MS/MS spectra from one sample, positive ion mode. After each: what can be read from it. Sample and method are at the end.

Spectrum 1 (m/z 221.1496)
m/z 130.0865 (1.00) C6H12NO2+ loss of C3H9NO2; m/z 176.0919 (0.79) C7H14NO4+ loss of C2H7N; m/z 134.0813 (0.14) C5H12NO3+ loss of C4H9NO; m/z 174.9916 (0.10); m/z 88.0763 (0.10) C4H10NO+; m/z 193.0020 (0.05); m/z 116.0711 (0.03); m/z 141.0547 (0.02); m/z 203.1797 (0.02); m/z 81.0705 (0.02)
Assignment: C9H21N2O4+; most likely C9H17NO4 as [M+NH4]+. No structure assigned. Elutes at 0.9 min.

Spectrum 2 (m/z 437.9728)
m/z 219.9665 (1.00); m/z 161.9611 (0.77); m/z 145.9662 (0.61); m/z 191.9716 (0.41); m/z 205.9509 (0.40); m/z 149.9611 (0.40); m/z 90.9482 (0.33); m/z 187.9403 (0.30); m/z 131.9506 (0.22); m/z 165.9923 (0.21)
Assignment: Likely inorganic or metal-containing ion. Elutes at 0.9 min.

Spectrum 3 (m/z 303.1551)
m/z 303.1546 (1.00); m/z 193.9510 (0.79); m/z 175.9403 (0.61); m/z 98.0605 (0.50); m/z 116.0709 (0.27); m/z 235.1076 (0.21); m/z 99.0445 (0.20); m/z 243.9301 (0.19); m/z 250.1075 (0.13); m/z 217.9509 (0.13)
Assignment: The ion is C13H23N2O6+. A better scan would help confirm this. Elutes at 0.8 min.

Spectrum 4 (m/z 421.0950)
m/z 421.0954 (1.00) C14H22NaO13+ (precursor); m/z 377.1055 (0.24) C13H22NaO11+ loss of CO2; m/z 317.0843 (0.19) C11H18NaO9+; m/z 335.0947 (0.03) C11H20NaO10+ loss of C3H2O3; m/z 203.0528 (0.02) C6H12NaO6+; m/z 361.0740 (0.01) C12H18NaO11+ loss of C2H4O2; m/z 127.0004 (0.01) C3H4NaO4+; m/z 177.0328 (0.01); m/z 231.0475 (0.01) C7H12NaO7+; m/z 245.0629 (0.01)
Assignment: C14H22NaO13+; most likely C14H22O13 as [M+Na]+. No structure assigned. Elutes at 0.8 min.

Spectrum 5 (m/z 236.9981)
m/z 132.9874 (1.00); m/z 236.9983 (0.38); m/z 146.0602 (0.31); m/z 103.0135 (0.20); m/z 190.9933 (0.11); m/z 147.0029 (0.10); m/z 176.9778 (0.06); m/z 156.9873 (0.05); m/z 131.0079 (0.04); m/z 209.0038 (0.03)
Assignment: Likely inorganic or metal-containing ion. A better scan would help confirm this. Elutes at 0.9 min.

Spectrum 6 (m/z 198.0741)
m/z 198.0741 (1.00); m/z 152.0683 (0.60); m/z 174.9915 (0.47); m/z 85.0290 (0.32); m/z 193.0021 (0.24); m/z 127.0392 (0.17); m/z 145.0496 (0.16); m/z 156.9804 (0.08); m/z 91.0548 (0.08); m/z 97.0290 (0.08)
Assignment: Mass differences fit CH2O2 to 152.0683. Small ions: 85.0290 C4H5O2+. Elutes at 0.9 min.

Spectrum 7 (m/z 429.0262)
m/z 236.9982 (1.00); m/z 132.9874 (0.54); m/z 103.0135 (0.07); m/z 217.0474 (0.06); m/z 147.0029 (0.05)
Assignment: Candidate ion formulas, none certain: C14H14N4O8PS+ 0.09. Elutes at 0.9 min.

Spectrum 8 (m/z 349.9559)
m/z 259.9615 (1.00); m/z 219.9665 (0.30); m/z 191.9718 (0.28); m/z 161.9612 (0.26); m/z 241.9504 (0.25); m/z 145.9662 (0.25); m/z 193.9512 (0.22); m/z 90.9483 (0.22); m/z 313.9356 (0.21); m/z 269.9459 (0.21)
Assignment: Likely inorganic or metal-containing ion. Elutes at 0.9 min.

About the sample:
Sample origin: Stachytarpheta cayennensis
MS platform: Q Exactive
Preparation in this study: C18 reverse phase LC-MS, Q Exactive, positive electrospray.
Material: plant
Extract: methanol-water (4:1)
Latitude and longitude as deposited: 21.64 N, 158.06 W
Method: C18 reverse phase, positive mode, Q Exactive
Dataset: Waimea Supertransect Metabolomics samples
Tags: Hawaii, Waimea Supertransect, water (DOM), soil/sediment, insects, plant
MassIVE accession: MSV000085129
